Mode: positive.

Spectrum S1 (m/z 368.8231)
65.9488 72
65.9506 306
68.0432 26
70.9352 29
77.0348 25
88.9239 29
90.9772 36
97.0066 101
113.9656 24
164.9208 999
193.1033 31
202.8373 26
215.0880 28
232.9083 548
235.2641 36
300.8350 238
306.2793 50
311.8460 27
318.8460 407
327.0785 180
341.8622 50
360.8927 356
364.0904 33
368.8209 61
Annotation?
Likely inorganic or metal-containing ion. The spectrum may be mixed. tR 33.7 min. CE 27.5.

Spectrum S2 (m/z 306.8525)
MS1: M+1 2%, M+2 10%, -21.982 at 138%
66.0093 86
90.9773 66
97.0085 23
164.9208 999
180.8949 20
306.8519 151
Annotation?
Likely inorganic or metal-containing ion. tR 33.7 min. CE 27.5.

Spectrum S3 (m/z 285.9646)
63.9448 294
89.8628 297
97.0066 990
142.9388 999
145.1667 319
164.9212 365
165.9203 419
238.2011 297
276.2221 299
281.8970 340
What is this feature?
Likely inorganic or metal-containing ion. The spectrum may be mixed. tR 33.6 min. CE 27.5.

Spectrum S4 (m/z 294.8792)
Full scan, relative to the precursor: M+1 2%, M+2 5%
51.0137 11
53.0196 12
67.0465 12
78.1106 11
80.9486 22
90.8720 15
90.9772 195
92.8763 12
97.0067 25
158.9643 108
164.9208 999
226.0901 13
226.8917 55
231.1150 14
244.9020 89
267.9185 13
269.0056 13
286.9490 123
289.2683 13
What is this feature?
Likely inorganic or metal-containing ion. tR 33.7 min. CE 27.5.

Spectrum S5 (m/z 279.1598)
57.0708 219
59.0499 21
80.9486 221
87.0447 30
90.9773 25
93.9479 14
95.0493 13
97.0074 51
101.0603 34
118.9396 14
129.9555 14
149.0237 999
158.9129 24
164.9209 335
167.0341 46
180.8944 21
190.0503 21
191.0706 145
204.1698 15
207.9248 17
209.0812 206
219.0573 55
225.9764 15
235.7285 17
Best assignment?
Composition C16H23O4+; not identified further. This scan alone may not settle the call. The spectrum may be mixed. tR 33.7 min. CE 27.5.
Peak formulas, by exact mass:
57.0708 = C4H9+
149.0237 = C8H5O3+
167.0341 = C8H7O4+
191.0706 = C11H11O3+ (loss of C5H12O)
209.0812 = C11H13O4+ (loss of C5H10)
Structure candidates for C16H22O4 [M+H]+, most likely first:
Diisobutyl phthalate, CC(C)COC(=O)c1ccccc1C(=O)OCC(C)C: 18%
O=C1CCC2(CC1)OOC1(O2)C2CC3CC(C2)CC1C3: 3%
other: 79%

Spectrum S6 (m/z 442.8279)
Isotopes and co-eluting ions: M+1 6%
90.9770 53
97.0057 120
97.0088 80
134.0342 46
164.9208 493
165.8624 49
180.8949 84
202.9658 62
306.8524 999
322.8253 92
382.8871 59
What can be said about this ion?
Likely inorganic or metal-containing ion. tR 33.7 min. CE 27.5.

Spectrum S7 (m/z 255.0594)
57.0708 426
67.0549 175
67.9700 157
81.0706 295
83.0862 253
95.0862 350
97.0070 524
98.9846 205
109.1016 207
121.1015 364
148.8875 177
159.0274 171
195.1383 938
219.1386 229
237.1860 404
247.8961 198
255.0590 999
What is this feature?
Not annotated. The spectrum may be mixed. tR 33.7 min. CE 27.5.

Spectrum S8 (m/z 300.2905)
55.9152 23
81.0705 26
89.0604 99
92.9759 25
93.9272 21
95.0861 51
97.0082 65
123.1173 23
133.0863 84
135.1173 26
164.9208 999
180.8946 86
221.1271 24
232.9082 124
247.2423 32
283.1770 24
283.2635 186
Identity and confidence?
Tentative composition C18H38NO2+. Some main peaks are unassigned, so the spectrum may be mixed. The spectrum may be mixed. tR 33.7 min. CE 27.5.

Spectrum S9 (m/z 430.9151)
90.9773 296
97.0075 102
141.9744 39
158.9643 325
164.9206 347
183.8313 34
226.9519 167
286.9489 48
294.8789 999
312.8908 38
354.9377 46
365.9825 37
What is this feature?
Likely inorganic or metal-containing ion. The spectrum may be mixed. tR 33.7 min. CE 27.5.

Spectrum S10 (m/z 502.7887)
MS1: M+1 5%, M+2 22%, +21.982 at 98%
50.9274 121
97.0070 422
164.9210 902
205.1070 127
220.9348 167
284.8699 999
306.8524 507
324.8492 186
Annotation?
Likely inorganic or metal-containing ion. tR 33.7 min. CE 27.5.

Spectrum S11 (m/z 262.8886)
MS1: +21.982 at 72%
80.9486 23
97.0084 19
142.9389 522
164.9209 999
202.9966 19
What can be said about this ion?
Likely inorganic or metal-containing ion. tR 33.6 min. CE 27.5.

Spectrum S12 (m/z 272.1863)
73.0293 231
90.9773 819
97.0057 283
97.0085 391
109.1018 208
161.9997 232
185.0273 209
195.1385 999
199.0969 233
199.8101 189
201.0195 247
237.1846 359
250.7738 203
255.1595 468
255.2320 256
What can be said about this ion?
Tentative composition C14H26NO4+. The call may need more than this one scan. The spectrum may be mixed. tR 33.6 min. CE 27.5.

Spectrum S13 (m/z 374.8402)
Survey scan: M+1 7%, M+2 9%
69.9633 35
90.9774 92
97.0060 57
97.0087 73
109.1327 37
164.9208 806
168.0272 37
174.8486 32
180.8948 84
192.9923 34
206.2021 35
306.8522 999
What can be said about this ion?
Likely inorganic or metal-containing ion. tR 33.7 min. CE 27.5.

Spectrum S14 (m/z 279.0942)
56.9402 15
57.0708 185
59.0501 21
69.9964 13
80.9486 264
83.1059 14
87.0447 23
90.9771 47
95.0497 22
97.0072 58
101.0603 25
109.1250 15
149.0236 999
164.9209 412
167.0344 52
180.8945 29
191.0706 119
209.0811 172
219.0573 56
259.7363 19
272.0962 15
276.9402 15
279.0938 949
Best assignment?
Tentative composition C18H16OP+. Some main peaks are unassigned, so the spectrum may be mixed. The spectrum may be mixed. tR 33.7 min. CE 27.5.

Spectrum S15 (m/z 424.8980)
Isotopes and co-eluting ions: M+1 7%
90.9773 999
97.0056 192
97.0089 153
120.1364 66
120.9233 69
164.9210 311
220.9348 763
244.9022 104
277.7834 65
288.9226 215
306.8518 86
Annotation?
Likely inorganic or metal-containing ion. This scan alone may not settle the call. tR 33.7 min. CE 27.5.

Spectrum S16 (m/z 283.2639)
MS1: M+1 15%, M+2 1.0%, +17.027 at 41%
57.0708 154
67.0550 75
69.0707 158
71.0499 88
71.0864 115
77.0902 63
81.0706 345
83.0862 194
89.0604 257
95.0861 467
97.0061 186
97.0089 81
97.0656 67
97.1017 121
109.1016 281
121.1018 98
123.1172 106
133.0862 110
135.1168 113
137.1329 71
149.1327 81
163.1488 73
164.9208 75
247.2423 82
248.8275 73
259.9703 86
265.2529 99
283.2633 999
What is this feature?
Likely formula C18H34O2 ([M+H]+, ion C18H35O2+). tR 33.7 min. CE 27.5.
Peak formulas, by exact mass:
57.0708 = C4H9+
67.0550 = C5H7+
69.0707 = C5H9+
71.0499 = C4H7O+
71.0864 = C5H11+
81.0706 = C6H9+
83.0862 = C6H11+
95.0861 = C7H11+
97.0656 = C6H9O+
97.1017 = C7H13+
109.1016 = C8H13+
121.1018 = C9H13+
123.1172 = C9H15+
135.1168 = C10H15+
137.1329 = C10H17+
149.1327 = C11H17+
247.2423 = C18H31+ (loss of 2 H2O)
265.2529 = C18H33O+ (loss of H2O)
283.2633 = C18H35O2+ (precursor)

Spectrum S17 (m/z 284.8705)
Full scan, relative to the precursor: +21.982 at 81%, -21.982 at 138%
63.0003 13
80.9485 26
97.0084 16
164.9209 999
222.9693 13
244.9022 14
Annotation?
Likely inorganic or metal-containing ion. tR 33.7 min. CE 27.5.

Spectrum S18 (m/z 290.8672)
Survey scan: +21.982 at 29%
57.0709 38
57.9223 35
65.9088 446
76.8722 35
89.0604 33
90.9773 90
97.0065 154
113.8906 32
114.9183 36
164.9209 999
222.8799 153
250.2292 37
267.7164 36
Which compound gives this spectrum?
Likely inorganic or metal-containing ion. tR 33.6 min. CE 27.5.

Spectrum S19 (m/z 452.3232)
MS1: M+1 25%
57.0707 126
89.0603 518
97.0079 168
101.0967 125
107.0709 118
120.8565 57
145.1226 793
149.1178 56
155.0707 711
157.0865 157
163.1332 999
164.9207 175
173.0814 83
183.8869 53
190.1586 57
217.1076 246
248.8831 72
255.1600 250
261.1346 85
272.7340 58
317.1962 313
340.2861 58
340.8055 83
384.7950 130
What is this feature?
[M+NH4]+ of C22H42O8; best candidate, uncertain: Bis[2-(2-butoxyethoxy)ethyl] hexandioate, CCCCOCCOCCOC(=O)CCCCC(=O)OCCOCCOCCCC. tR 33.7 min. CE 27.5.
Peak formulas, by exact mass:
57.0707 = C4H9+
89.0603 = C4H9O2+
101.0967 = C6H13O+
107.0709 = C4H11O3+
145.1226 = C8H17O2+
149.1178 = C7H17O3+
155.0707 = C8H11O3+
157.0865 = C8H13O3+
163.1332 = C8H19O3+
173.0814 = C8H13O4+
190.1586 = C13H20N+
217.1076 = C10H17O5+
340.2861 = C20H38NO3+
Structure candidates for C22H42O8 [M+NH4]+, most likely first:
Bis[2-(2-butoxyethoxy)ethyl] hexandioate, CCCCOCCOCCOC(=O)CCCCC(=O)OCCOCCOCCCC: 69%
other: 31%

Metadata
Source: Homo sapiens
Acquired on: Thermo Q Exactive Orbitrap
Study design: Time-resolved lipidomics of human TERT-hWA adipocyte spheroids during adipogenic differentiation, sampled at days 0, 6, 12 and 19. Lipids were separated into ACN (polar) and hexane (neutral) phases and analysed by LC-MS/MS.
Run details: strain: TERT-hWA; method: ACN phase; reversed phase C18; positive mode; time: day 6; treatment: adipogenic differentiation cocktail; material: Adipocyte spheroids; extract: ACN phase
Dataset: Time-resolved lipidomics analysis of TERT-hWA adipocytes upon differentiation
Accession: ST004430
